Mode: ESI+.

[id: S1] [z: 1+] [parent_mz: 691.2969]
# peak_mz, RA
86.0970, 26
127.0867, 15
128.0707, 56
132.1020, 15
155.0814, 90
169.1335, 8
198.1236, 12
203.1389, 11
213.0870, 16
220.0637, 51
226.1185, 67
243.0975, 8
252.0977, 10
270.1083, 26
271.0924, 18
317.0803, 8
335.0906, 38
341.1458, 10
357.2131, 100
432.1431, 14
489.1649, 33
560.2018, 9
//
Small ions: 169.1335 C9H17N2O+, 155.0814 C7H11N2O2+, 132.1020 C6H14NO2+, 128.0707 C6H10NO2+, 127.0867 C6H11N2O+, 86.0970 C5H12N+. Possible markers: 86.0970 (leucine or isoleucine immonium). tR 248 s.

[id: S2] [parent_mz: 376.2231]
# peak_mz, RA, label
79.0549, 1, 
81.0342, 2, 
84.0449, 4, 
84.0814, 4, 
86.0970, 74, C5H12N+
87.1003, 2, 
91.0546, 2, 
93.0705, 2, 
95.0497, 1, 
102.0554, 2, 
104.1074, 4, 
109.0649, 2, 
116.0709, 99, C5H10NO2+
120.0810, 100, C8H10N+
129.1025, 3, 
132.1020, 3, 
136.0757, 3, 
199.1805, 4, C11H23N2O+ loss of C9H7NO3
229.1543, 2, 
233.1648, 63, C14H21N2O+ loss of C6H9NO3
261.1596, 17, C15H21N2O2+ loss of C5H9NO2
263.1394, 3, 
//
Tentatively Leu-Phe-Pro, CC(C)CC(N)C(=O)NC(Cc1ccccc1)C(=O)N1CCCC1C(=O)O or a related isomer (C20H29N3O4, [M+H]+). Likely class: Carboxylic acids and derivatives. tR 253 s.
Chance of each structure for C20H29N3O4 [M+H]+: Leu-Phe-Pro, CC(C)CC(N)C(=O)NC(Cc1ccccc1)C(=O)N1CCCC1C(=O)O (25%); Ile-Phe-Pro, CCC(C)C(N)C(=O)NC(Cc1ccccc1)C(=O)N1CCCC1C(=O)O (9%); Phe-Leu-Pro, CC(C)CC(NC(=O)C(N)Cc1ccccc1)C(=O)N1CCCC1C(=O)O (4%); Phe-Ile-Pro, CCC(C)C(NC(=O)C(N)Cc1ccccc1)C(=O)N1CCCC1C(=O)O (4%); something else (58%)

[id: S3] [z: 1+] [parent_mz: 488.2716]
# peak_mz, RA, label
84.0450, 21, C4H6NO+
84.0814, 6, C5H10N+
86.0970, 100, C5H12N+
101.0714, 24, C4H9N2O+
102.0554, 8, C4H8NO2+
104.1074, 96, C5H14NO+
120.0810, 8, C8H10N+
129.1024, 7, C6H13N2O+
132.1020, 38, C6H14NO2+
141.1021, 7, C7H13N2O+
155.1178, 7, C8H15N2O+
183.1128, 13, C9H15N2O2+
197.1285, 16, C10H17N2O2+
200.1394, 25, C9H18N3O2+
201.1234, 45, C9H17N2O3+
211.1080, 8, C10H15N2O3+
228.1342, 14, C10H18N3O3+
229.1183, 13, C10H17N2O4+
242.1499, 23, C11H20N3O3+
243.1339, 27, C11H19N2O4+
260.1604, 7, C11H22N3O4+
357.1762, 11, C15H25N4O6+ loss of C6H13NO2
//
Best ion formula, uncertain: C21H38N5O8+. This spectrum alone may not be enough to confirm it. tR 265 s.

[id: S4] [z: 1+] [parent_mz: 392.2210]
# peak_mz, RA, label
81.0705, 6, C6H9+
84.0449, 4, C4H6NO+
84.0814, 6, C5H10N+
86.0970, 52, C5H12N+
104.1073, 4, 
116.0707, 5, C5H10NO2+
120.0809, 9, C8H10N+
129.1023, 6, C6H13N2O+
136.0757, 5, C8H10NO+
141.1021, 6, C7H13N2O+
149.0234, 5, C8H5O3+
169.1334, 18, C9H17N2O+
180.1018, 100, C10H14NO2+
197.1284, 11, C10H17N2O2+ loss of C7H17NO3S
215.1390, 20, C10H19N2O3+ loss of C7H15NO2S
229.1546, 7, C11H21N2O3+ loss of C6H13NO2S
233.1315, 18, C10H21N2O2S+ loss of C7H13NO3
244.0999, 9, C11H18NO3S+ loss of C6H16N2O2
261.1266, 26, C11H21N2O3S+ loss of C6H13NO2
279.1371, 15, C11H23N2O4S+ loss of C6H11NO
328.2227, 11, C16H30N3O4+ loss of CH4OS
392.2219, 14, C17H34N3O5S+ (precursor)
//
C17H34N3O5S+; most likely C17H33N3O5S as [M+H]+. No structure assigned. Likely class: Polypeptides. tR 252 s.

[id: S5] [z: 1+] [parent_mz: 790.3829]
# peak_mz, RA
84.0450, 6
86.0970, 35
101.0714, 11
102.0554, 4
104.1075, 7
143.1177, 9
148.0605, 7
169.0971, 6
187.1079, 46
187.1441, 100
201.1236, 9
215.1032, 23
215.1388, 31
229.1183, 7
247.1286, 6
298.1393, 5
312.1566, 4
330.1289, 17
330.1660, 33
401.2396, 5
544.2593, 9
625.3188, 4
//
Small ions: 169.0971 C8H13N2O2+, 148.0605 C5H10NO4+, 143.1177 C7H15N2O+, 104.1075 C5H14NO+, 101.0714 C4H9N2O+, 86.0970 C5H12N+, 84.0450 C4H6NO+. Possible markers: 86.0970 (leucine or isoleucine immonium). tR 238 s.

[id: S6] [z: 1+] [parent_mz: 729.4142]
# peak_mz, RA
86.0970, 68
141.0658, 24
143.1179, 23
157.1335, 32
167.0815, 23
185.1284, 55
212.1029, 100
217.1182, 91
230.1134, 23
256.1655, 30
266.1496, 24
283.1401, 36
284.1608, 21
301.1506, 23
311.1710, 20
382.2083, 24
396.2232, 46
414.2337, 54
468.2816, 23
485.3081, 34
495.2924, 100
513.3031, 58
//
Small ions: 167.0815 C8H11N2O2+, 157.1335 C8H17N2O+, 143.1179 C7H15N2O+, 141.0658 C6H9N2O2+, 86.0970 C5H12N+. Possible markers: 86.0970 (leucine or isoleucine immonium). tR 243 s.

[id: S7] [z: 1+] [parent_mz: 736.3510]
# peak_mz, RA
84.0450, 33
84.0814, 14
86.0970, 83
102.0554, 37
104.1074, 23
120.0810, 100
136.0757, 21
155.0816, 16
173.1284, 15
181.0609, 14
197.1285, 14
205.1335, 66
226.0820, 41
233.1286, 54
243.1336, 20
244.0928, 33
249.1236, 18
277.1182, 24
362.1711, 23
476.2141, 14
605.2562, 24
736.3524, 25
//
Small ions: 173.1284 C8H17N2O2+, 155.0816 C7H11N2O2+, 136.0757 C8H10NO+, 120.0810 C8H10N+, 104.1074 C5H14NO+, 102.0554 C4H8NO2+, 86.0970 C5H12N+, 84.0814 C5H10N+. Possible markers: 136.0757 (tyrosine immonium), 120.0810 (phenylalanine immonium), 104.1074 (choline). tR 260 s.

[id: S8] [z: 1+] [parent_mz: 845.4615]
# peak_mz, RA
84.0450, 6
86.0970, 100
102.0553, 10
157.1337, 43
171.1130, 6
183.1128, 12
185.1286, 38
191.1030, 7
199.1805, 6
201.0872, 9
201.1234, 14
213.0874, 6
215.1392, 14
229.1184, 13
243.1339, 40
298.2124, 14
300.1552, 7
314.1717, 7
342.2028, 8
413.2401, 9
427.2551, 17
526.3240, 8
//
Small ions: 171.1130 C8H15N2O2+, 157.1337 C8H17N2O+, 102.0553 C4H8NO2+, 86.0970 C5H12N+, 84.0450 C4H6NO+. Possible markers: 86.0970 (leucine or isoleucine immonium). tR 261 s.

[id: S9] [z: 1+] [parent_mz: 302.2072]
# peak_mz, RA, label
75.0559, 2, 
86.0969, 66, C5H12N+
132.1019, 13, C6H14NO2+ loss of C8H14N2O2
143.1178, 100, C7H15N2O+ loss of C7H13NO3
171.1126, 19, C8H15N2O2+ loss of C6H13NO2
//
Tentatively Gly-Leu-Ile, CCC(C)C(NC(=O)C(CC(C)C)NC(=O)CN)C(=O)O or a related isomer (C14H27N3O4, [M+H]+). tR 249 s.
Chance of each structure for C14H27N3O4 [M+H]+: Gly-Ile-Ile, CCC(C)C(NC(=O)C(NC(=O)CN)C(C)CC)C(=O)O (17%); Gly-Leu-Ile, CCC(C)C(NC(=O)C(CC(C)C)NC(=O)CN)C(=O)O (5%); Gly-Ile-Leu, CCC(C)C(NC(=O)CN)C(=O)NC(CC(C)C)C(=O)O (4%); something else (74%)

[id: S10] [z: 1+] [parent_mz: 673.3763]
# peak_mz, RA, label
84.0449, 4, C4H6NO+
86.0969, 100, C5H12N+
102.0553, 6, C4H8NO2+
130.0499, 5, C5H8NO3+
148.0603, 28, C5H10NO4+
157.1335, 49, C8H17N2O+
183.1127, 11, C9H15N2O2+
185.1283, 47, C9H17N2O2+
201.1232, 14, C9H17N2O3+
211.1076, 5, C10H15N2O3+
215.1389, 15, C10H19N2O3+
229.1181, 10, C10H17N2O4+
243.1337, 38, C11H19N2O4+
247.1286, 17, C10H19N2O5+
253.1907, 6, C14H25N2O2+
298.2122, 17, C15H28N3O3+
314.1705, 6, 
342.2020, 8, C16H28N3O5+
399.2600, 5, 
413.2390, 9, 
427.2548, 22, 
526.3231, 7, 
//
Tentatively CC(C)CC(NC(=O)C(N)CC(=O)O)C(=O)NC(C)C(=O)NC(CC(C)C)C(=O)NC(CC(C)C)C(=O)NC(CCC(=O)O)C(=O)O or a related isomer (C30H52N6O11, [M+H]+). tR 256 s.

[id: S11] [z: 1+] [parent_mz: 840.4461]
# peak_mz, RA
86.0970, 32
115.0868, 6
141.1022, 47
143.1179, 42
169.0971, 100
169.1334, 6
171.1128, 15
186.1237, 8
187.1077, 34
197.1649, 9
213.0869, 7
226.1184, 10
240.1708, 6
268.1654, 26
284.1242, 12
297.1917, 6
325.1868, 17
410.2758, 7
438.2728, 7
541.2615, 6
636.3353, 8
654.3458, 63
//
Small ions: 171.1128 C8H15N2O2+, 169.1334 C9H17N2O+, 169.0971 C8H13N2O2+, 143.1179 C7H15N2O+, 141.1022 C7H13N2O+, 115.0868 C5H11N2O+, 86.0970 C5H12N+. Possible markers: 86.0970 (leucine or isoleucine immonium). tR 240 s.

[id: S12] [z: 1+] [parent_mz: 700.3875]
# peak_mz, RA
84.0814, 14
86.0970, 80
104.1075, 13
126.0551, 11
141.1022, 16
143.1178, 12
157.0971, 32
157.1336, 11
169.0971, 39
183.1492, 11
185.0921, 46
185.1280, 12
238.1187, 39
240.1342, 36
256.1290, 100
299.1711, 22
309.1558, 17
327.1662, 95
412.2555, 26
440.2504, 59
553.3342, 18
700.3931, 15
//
Small ions: 169.0971 C8H13N2O2+, 157.1336 C8H17N2O+, 157.0971 C7H13N2O2+, 143.1178 C7H15N2O+, 141.1022 C7H13N2O+, 126.0551 C6H8NO2+, 104.1075 C5H14NO+, 86.0970 C5H12N+, 84.0814 C5H10N+. Possible markers: 86.0970 (leucine or isoleucine immonium). Tentative formulas, best first: C40H51FN5O5+, score 0.27. tR 239 s.

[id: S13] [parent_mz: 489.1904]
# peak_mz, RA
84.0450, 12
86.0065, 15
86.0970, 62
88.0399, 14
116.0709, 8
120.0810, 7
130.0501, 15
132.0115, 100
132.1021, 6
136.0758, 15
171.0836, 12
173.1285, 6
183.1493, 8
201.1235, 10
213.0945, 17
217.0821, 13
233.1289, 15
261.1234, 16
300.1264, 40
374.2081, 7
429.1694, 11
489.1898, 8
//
Precursor loses C2H4O2 to 429.1694. Small ions: 173.1285 C8H17N2O2+, 136.0758 C8H10NO+, 132.1021 C6H14NO2+, 130.0501 C5H8NO3+, 120.0810 C8H10N+, 116.0709 C5H10NO2+, 88.0399 C3H6NO2+, 86.0970 C5H12N+, 84.0450 C4H6NO+. Possible markers: 136.0758 (tyrosine immonium), 86.0970 (leucine or isoleucine immonium). Tentative formulas, best first: C21H33N2O9S+, score 0.15. tR 262 s.

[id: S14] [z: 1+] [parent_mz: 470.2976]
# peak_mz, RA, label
84.0813, 6, C5H10N+
86.0969, 42, C5H12N+
104.1073, 10, C5H14NO+
115.0868, 13, C5H11N2O+
116.0708, 35, C5H10NO2+
120.0809, 5, C8H10N+
129.1023, 7, C6H13N2O+
141.1022, 4, C7H13N2O+
143.0815, 32, C6H11N2O2+
169.0971, 5, C8H13N2O2+
169.1336, 8, C9H17N2O+
183.1491, 6, C10H19N2O+
185.1647, 6, C10H21N2O+
197.1284, 43, C10H17N2O2+
211.1441, 6, C11H19N2O2+
213.1596, 4, 
215.1389, 7, C10H19N2O3+
229.1545, 33, C11H21N2O3+
242.1497, 100, C11H20N3O3+
327.2387, 11, C16H31N4O3+ loss of C6H9NO3
355.2340, 13, C17H31N4O4+ loss of C5H9NO2
434.2384, 6, 
//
Best ion formula, uncertain: C22H40N5O6+. Another ion of the same compound would help confirm this. tR 238 s.

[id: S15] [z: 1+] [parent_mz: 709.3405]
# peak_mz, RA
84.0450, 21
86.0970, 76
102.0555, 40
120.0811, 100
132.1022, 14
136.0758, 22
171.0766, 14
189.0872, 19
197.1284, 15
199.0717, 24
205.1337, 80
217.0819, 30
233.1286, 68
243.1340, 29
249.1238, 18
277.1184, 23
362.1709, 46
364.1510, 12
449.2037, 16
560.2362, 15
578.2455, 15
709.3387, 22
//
Small ions: 171.0766 C7H11N2O3+, 136.0758 C8H10NO+, 132.1022 C6H14NO2+, 120.0811 C8H10N+, 102.0555 C4H8NO2+, 86.0970 C5H12N+, 84.0450 C4H6NO+. Possible markers: 136.0758 (tyrosine immonium), 120.0811 (phenylalanine immonium), 86.0970 (leucine or isoleucine immonium). tR 264 s.

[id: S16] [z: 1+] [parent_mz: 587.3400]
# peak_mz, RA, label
84.0450, 15, C4H6NO+
84.0813, 12, C5H10N+
86.0970, 100, C5H12N+
102.0554, 19, C4H8NO2+
129.1024, 76, C6H13N2O+
136.0758, 16, C8H10NO+
143.1179, 11, C7H15N2O+
157.0972, 54, C7H13N2O2+
157.1334, 10, C8H17N2O+
171.1128, 11, C8H15N2O2+
183.1130, 9, C9H15N2O2+
185.1286, 9, C9H17N2O2+
185.1648, 17, C10H21N2O+
197.1284, 10, C10H17N2O2+
201.1235, 11, C9H17N2O3+
213.1597, 13, C11H21N2O2+
215.1390, 18, C10H19N2O3+
229.1184, 9, C10H17N2O4+
243.1336, 13, C11H19N2O4+
286.1396, 36, C12H20N3O5+
399.2239, 23, C18H31N4O6+ loss of C8H16N2O3
498.2926, 8, C23H40N5O7+ loss of C3H7NO2
//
Best ion formula, uncertain: C26H47N6O9+. Another ion of the same compound would help confirm this. tR 252 s.

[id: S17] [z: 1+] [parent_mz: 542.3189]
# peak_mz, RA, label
84.0814, 9, C5H10N+
86.0970, 100, C5H12N+
104.1074, 18, C5H14NO+
116.0709, 15, C5H10NO2+
120.0811, 15, C8H10N+
132.1020, 26, C6H14NO2+
173.0923, 8, C7H13N2O3+
183.1493, 87, C10H19N2O+
185.1648, 12, C10H21N2O+
187.1078, 20, C8H15N2O3+
197.1286, 9, C10H17N2O2+
201.0870, 9, C8H13N2O4+
211.1441, 48, C11H19N2O2+
213.1598, 12, C11H21N2O2+
215.1391, 27, C10H19N2O3+
217.1184, 20, C9H17N2O4+
229.1547, 19, C11H21N2O3+
243.1339, 18, C11H19N2O4+
314.1711, 12, C14H24N3O5+
340.1868, 24, C16H26N3O5+
411.2232, 15, C19H31N4O6+ loss of C6H13NO2
542.3143, 22, C25H44N5O8+ (precursor)
//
Best ion formula, uncertain: C25H44N5O8+. This scan alone may not settle the call. tR 262 s.

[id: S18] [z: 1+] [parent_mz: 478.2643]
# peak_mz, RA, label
79.0548, 2, C6H7+
81.0340, 2, C5H5O+
81.0705, 2, C6H9+
84.0450, 1, 
84.0813, 2, 
86.0970, 8, 
91.0547, 2, C7H7+
93.0704, 2, C7H9+
95.0495, 1, 
104.1074, 30, 
109.0651, 3, C7H9O+
117.0700, 2, C9H9+
120.0810, 3, 
121.0650, 1, 
129.1023, 1, 
132.1019, 6, 
135.0805, 3, C9H11O+
137.0598, 2, C8H9O2+
163.0752, 2, C10H11O2+
414.2120, 13, C20H32NO8+ loss of C2H8O2
446.2379, 1, C21H36NO9+ loss of CH4O
478.2646, 100, C22H40NO10+ (precursor)
//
Best ion formula, uncertain: C22H40NO10+. This spectrum alone may not be enough to confirm it. tR 248 s.

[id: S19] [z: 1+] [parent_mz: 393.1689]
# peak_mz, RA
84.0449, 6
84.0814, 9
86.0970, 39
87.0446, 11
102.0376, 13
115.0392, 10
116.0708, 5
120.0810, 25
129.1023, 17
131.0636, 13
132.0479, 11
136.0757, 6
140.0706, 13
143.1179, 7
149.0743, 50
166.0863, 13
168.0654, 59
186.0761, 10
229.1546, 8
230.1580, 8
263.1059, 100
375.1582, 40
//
Precursor loses H2O to 375.1582. Tentative formulas, best first: C16H29N2O7S+, score 0.81. If right, neutral C16H28N2O7S, [M+H]+. Assuming C16H29N2O7S+: peaks explained: 375.1582 C16H27N2O6S+, 263.1059 C10H19N2O4S+, 230.1580 C12H24NOS+, 229.1546 C11H21N2O3+, 186.0761 C8H12NO4+, 168.0654 C8H10NO3+, 166.0863 C9H12NO2+, 149.0743 C5H13N2OS+, 143.1179 C7H15N2O+, 140.0706 C7H10NO2+, 136.0757 C8H10NO+, 132.0479 C5H10NOS+, 131.0636 C5H11N2S+, 129.1023 C6H13N2O+, 120.0810 C8H10N+, 116.0708 C5H10NO2+, 115.0392 C5H7O3+, 102.0376 C4H8NS+, 87.0446 C4H7O2+, 86.0970 C5H12N+, 84.0814 C5H10N+, 84.0449 C4H6NO+. tR 241 s.

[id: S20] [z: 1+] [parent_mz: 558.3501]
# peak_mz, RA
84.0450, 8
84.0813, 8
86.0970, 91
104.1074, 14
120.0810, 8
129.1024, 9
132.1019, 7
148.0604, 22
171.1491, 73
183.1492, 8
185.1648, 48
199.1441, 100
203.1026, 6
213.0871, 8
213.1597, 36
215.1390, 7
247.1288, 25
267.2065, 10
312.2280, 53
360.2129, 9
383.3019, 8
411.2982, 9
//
Small ions: 171.1491 C9H19N2O+, 148.0604 C5H10NO4+, 132.1019 C6H14NO2+, 129.1024 C6H13N2O+, 120.0810 C8H10N+, 104.1074 C5H14NO+, 86.0970 C5H12N+, 84.0813 C5H10N+, 84.0450 C4H6NO+. Possible markers: 86.0970 (leucine or isoleucine immonium). tR 241 s.

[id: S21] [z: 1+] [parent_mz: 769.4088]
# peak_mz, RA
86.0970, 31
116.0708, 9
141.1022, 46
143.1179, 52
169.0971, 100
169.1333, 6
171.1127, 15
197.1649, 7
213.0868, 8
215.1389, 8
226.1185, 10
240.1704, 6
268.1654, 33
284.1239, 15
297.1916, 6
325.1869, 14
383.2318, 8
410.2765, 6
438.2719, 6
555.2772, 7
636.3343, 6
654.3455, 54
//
Small ions: 171.1127 C8H15N2O2+, 169.1333 C9H17N2O+, 169.0971 C8H13N2O2+, 143.1179 C7H15N2O+, 141.1022 C7H13N2O+, 116.0708 C5H10NO2+, 86.0970 C5H12N+. Possible markers: 86.0970 (leucine or isoleucine immonium). tR 251 s.

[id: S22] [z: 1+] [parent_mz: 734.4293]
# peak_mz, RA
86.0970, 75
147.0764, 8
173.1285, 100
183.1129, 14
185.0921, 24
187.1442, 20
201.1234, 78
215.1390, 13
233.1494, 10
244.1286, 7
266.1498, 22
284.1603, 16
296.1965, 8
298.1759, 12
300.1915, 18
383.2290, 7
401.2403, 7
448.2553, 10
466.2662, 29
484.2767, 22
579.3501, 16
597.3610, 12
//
Small ions: 173.1285 C8H17N2O2+, 147.0764 C5H11N2O3+, 86.0970 C5H12N+. Possible markers: 86.0970 (leucine or isoleucine immonium). tR 258 s.

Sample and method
Source given for the study: environmental samples
MS platform: Q Exactive
Setting: sea foam
Extract: PPL solid-phase extraction
Method: positive mode
Material: seawater dissolved organic matter
Data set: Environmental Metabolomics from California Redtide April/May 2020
